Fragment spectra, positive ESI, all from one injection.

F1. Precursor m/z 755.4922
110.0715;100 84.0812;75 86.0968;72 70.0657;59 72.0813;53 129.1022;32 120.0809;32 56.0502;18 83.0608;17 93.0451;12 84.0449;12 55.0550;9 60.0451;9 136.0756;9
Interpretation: Small ions: 120.0809 C8H10N+, 110.0715 C5H8N3+, 86.0968 C5H12N+, 84.0812 C5H10N+, 83.0608 C4H7N2+, 72.0813 C4H10N+, 70.0657 C4H8N+, 56.0502 C3H6N+. Retention 147 s.

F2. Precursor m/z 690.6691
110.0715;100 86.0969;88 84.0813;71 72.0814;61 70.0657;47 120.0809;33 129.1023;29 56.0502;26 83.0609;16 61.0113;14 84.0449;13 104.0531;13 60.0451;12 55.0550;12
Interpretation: Small ions: 120.0809 C8H10N+, 110.0715 C5H8N3+, 86.0969 C5H12N+, 84.0813 C5H10N+, 83.0609 C4H7N2+, 72.0814 C4H10N+, 70.0657 C4H8N+, 56.0502 C3H6N+. Retention 147 s.

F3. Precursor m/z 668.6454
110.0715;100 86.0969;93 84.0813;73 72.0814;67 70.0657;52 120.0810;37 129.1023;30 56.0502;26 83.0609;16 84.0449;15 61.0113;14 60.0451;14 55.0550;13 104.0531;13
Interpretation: Small ions: 120.0810 C8H10N+, 86.0969 C5H12N+, 84.0813 C5H10N+, 84.0449 C4H6NO+, 83.0609 C4H7N2+, 72.0814 C4H10N+, 70.0657 C4H8N+, 56.0502 C3H6N+. Retention 148 s.

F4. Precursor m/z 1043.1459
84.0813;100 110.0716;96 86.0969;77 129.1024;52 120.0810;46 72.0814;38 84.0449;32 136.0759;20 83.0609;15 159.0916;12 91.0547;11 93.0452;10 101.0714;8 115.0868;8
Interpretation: Small ions: 159.0916 C10H11N2+, 120.0810 C8H10N+, 91.0547 C7H7+, 86.0969 C5H12N+, 84.0813 C5H10N+, 84.0449 C4H6NO+, 83.0609 C4H7N2+, 72.0814 C4H10N+. Retention 148 s.

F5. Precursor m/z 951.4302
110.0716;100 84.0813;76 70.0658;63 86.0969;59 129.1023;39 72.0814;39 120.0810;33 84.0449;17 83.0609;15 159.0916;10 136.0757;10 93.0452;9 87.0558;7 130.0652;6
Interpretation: Small ions: 159.0916 C10H11N2+, 120.0810 C8H10N+, 86.0969 C5H12N+, 84.0813 C5H10N+, 84.0449 C4H6NO+, 83.0609 C4H7N2+, 72.0814 C4H10N+, 70.0658 C4H8N+. Retention 148 s.

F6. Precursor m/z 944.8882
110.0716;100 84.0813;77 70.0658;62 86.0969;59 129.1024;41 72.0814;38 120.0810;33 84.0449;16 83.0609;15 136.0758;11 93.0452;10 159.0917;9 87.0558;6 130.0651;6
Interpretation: Small ions: 120.0810 C8H10N+, 93.0452 C5H5N2+, 86.0969 C5H12N+, 84.0813 C5H10N+, 84.0449 C4H6NO+, 83.0609 C4H7N2+, 72.0814 C4H10N+, 70.0658 C4H8N+. Retention 148 s.

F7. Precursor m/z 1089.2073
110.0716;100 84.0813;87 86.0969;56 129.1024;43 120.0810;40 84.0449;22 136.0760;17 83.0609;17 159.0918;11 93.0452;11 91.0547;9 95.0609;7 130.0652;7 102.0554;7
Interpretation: Small ions: 159.0918 C10H11N2+, 120.0810 C8H10N+, 93.0452 C5H5N2+, 91.0547 C7H7+, 86.0969 C5H12N+, 84.0813 C5H10N+, 84.0449 C4H6NO+, 83.0609 C4H7N2+. Retention 150 s.

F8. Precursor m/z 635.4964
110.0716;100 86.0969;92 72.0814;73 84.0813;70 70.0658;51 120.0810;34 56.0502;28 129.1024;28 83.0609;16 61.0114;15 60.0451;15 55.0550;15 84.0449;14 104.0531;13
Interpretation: Small ions: 120.0810 C8H10N+, 86.0969 C5H12N+, 84.0813 C5H10N+, 83.0609 C4H7N2+, 72.0814 C4H10N+, 70.0658 C4H8N+, 60.0451 C2H6NO+, 56.0502 C3H6N+. Retention 150 s.

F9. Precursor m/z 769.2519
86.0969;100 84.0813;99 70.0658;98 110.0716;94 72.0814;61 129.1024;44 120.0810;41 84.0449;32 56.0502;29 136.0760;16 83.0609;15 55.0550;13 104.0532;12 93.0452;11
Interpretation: Small ions: 120.0810 C8H10N+, 86.0969 C5H12N+, 84.0813 C5H10N+, 84.0449 C4H6NO+, 83.0609 C4H7N2+, 72.0814 C4H10N+, 70.0658 C4H8N+, 56.0502 C3H6N+. Retention 151 s.

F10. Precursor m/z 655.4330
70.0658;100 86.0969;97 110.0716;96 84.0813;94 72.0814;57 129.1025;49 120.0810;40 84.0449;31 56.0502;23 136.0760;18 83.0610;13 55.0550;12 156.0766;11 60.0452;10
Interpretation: Small ions: 120.0810 C8H10N+, 86.0969 C5H12N+, 84.0813 C5H10N+, 84.0449 C4H6NO+, 83.0610 C4H7N2+, 72.0814 C4H10N+, 70.0658 C4H8N+, 56.0502 C3H6N+. Retention 151 s.

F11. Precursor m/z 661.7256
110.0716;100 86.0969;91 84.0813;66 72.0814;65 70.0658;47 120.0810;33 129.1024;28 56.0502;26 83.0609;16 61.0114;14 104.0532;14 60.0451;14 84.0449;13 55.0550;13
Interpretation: Small ions: 120.0810 C8H10N+, 86.0969 C5H12N+, 84.0813 C5H10N+, 83.0609 C4H7N2+, 72.0814 C4H10N+, 70.0658 C4H8N+, 60.0451 C2H6NO+, 56.0502 C3H6N+. Retention 152 s.

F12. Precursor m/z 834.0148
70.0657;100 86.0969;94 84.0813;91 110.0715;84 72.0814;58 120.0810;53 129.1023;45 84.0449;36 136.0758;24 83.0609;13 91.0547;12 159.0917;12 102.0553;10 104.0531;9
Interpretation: Small ions: 120.0810 C8H10N+, 91.0547 C7H7+, 86.0969 C5H12N+, 84.0813 C5H10N+, 84.0449 C4H6NO+, 83.0609 C4H7N2+, 72.0814 C4H10N+, 70.0657 C4H8N+. Retention 152 s.

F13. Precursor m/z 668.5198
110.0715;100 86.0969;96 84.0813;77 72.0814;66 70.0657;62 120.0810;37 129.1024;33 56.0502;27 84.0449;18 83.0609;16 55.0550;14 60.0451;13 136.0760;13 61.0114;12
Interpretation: Small ions: 120.0810 C8H10N+, 86.0969 C5H12N+, 84.0813 C5H10N+, 84.0449 C4H6NO+, 83.0609 C4H7N2+, 72.0814 C4H10N+, 70.0657 C4H8N+, 56.0502 C3H6N+. Ranked ion formulas (unconfirmed): C37H70N3O7+ 0.42. Retention 152 s.

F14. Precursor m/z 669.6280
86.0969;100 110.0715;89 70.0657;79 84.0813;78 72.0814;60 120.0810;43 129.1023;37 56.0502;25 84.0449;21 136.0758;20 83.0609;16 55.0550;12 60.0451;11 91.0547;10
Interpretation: Small ions: 120.0810 C8H10N+, 86.0969 C5H12N+, 84.0813 C5H10N+, 84.0449 C4H6NO+, 83.0609 C4H7N2+, 72.0814 C4H10N+, 70.0657 C4H8N+, 56.0502 C3H6N+. Retention 154 s.

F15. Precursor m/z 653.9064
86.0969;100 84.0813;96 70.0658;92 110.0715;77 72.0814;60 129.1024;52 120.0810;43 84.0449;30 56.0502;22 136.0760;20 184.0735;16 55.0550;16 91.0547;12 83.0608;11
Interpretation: Small ions: 120.0810 C8H10N+, 86.0969 C5H12N+, 84.0813 C5H10N+, 84.0449 C4H6NO+, 72.0814 C4H10N+, 70.0658 C4H8N+, 56.0502 C3H6N+, 55.0550 C4H7+. Retention 154 s.

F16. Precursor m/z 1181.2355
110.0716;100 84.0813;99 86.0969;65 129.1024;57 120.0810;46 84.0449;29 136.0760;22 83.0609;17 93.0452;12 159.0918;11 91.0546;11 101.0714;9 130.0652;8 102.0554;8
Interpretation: Small ions: 159.0918 C10H11N2+, 120.0810 C8H10N+, 93.0452 C5H5N2+, 91.0546 C7H7+, 86.0969 C5H12N+, 84.0813 C5H10N+, 84.0449 C4H6NO+, 83.0609 C4H7N2+. Retention 154 s.

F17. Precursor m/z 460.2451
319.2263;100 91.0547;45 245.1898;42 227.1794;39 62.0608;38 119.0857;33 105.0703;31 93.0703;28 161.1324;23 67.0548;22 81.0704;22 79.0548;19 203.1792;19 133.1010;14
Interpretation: Neutral losses: C2H8NO4P to 319.2263. Best ion formula, uncertain: C22H39NO7P+. Retention 156 s.

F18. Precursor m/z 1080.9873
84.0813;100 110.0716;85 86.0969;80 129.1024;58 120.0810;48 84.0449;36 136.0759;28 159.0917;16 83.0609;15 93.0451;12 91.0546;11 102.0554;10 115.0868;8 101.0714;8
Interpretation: Small ions: 159.0917 C10H11N2+, 120.0810 C8H10N+, 93.0451 C5H5N2+, 91.0546 C7H7+, 86.0969 C5H12N+, 84.0813 C5H10N+, 84.0449 C4H6NO+, 83.0609 C4H7N2+. Retention 157 s.

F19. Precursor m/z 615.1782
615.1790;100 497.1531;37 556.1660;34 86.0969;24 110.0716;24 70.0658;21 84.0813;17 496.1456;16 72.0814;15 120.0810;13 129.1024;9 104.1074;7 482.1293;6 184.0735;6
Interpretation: Small ions: 120.0810 C8H10N+, 104.1074 C5H14NO+, 86.0969 C5H12N+, 84.0813 C5H10N+, 72.0814 C4H10N+, 70.0658 C4H8N+. Retention 157 s.

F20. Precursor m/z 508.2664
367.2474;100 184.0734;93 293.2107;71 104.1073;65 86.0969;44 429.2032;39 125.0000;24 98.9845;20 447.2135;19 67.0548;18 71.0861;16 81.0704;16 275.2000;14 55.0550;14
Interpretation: Small ions: 104.1073 C5H14NO+, 86.0969 C5H12N+, 81.0704 C6H9+, 71.0861 C5H11+, 67.0548 C5H7+, 55.0550 C4H7+. Ranked ion formulas (unconfirmed): C23H43NO9P+ 0.33. Retention 158 s.

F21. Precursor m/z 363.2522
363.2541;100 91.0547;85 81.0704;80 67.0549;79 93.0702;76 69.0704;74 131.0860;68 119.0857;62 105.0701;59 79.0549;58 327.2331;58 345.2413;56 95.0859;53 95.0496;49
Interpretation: Neutral losses: 2 H2O to 327.2331. Small ions: 131.0860 C10H11+, 119.0857 C9H11+, 105.0701 C8H9+, 93.0702 C7H9+, 91.0547 C7H7+, 81.0704 C6H9+, 69.0704 C5H9+, 67.0549 C5H7+. Retention 159 s.

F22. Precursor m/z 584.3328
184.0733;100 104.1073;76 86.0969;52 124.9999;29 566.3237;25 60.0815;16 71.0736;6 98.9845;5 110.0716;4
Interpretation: Neutral losses: H2O to 566.3237. Tentatively the lipid LPC 22:6;O (C30H50NO8P, [M+H]+). Retention 161 s.

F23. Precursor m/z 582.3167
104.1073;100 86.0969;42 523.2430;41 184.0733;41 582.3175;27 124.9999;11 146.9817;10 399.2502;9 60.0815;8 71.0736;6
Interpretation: Best ion formula, uncertain: C30H49NO8P+. This ion alone may not settle the call. Retention 162 s.

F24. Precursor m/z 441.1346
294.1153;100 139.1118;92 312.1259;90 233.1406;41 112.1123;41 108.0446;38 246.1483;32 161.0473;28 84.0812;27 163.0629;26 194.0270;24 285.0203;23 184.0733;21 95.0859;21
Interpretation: Small ions: 112.1123 C7H14N+, 95.0859 C7H11+, 84.0812 C5H10N+. Ranked ion formulas (unconfirmed): C19H26ClN4O4S+ 0.09. Retention 163 s.

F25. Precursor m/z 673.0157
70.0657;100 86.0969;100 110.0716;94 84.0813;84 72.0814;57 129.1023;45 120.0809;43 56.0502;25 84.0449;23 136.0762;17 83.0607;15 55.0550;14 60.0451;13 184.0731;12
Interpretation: Small ions: 136.0762 C8H10NO+, 120.0809 C8H10N+, 86.0969 C5H12N+, 84.0813 C5H10N+, 84.0449 C4H6NO+, 72.0814 C4H10N+, 70.0657 C4H8N+, 56.0502 C3H6N+. Retention 166 s.

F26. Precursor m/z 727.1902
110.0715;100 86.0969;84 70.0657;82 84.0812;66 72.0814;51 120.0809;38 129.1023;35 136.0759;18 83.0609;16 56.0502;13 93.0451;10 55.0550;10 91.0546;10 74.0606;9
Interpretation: Small ions: 120.0809 C8H10N+, 110.0715 C5H8N3+, 86.0969 C5H12N+, 84.0812 C5H10N+, 83.0609 C4H7N2+, 72.0814 C4H10N+, 70.0657 C4H8N+, 56.0502 C3H6N+. Ranked ion formulas (unconfirmed): C22H40N4O21P+ 0.12. Retention 167 s.

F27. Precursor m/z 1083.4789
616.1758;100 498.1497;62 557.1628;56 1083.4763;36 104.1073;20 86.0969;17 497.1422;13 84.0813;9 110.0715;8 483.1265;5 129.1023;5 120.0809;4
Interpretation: Small ions: 104.1073 C5H14NO+, 86.0969 C5H12N+, 84.0813 C5H10N+. Retention 167 s.

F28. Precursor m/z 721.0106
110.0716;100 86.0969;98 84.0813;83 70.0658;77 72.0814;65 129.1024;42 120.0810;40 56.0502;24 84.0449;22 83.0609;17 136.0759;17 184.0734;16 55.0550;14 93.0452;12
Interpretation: Small ions: 120.0810 C8H10N+, 86.0969 C5H12N+, 84.0813 C5H10N+, 84.0449 C4H6NO+, 83.0609 C4H7N2+, 72.0814 C4H10N+, 70.0658 C4H8N+, 56.0502 C3H6N+. Retention 168 s.

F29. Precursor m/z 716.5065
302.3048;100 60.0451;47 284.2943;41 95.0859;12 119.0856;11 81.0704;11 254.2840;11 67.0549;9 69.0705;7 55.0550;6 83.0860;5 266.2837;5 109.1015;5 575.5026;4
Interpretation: Small ions: 119.0856 C9H11+, 95.0859 C7H11+, 83.0860 C6H11+, 81.0704 C6H9+, 69.0705 C5H9+, 67.0549 C5H7+, 60.0451 C2H6NO+, 55.0550 C4H7+. Ranked ion formulas (unconfirmed): C42H70NO8+ 0.63. The first would be C42H69NO8 as [M+H]+. Retention 169 s.

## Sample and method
Sample origin: Golden Syrian hamster
Instrument: Q Exactive Plus
Health: infected with Leishmania donovani
Method: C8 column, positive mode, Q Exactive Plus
Treatment: no antibiotics
Material: spleen
Study: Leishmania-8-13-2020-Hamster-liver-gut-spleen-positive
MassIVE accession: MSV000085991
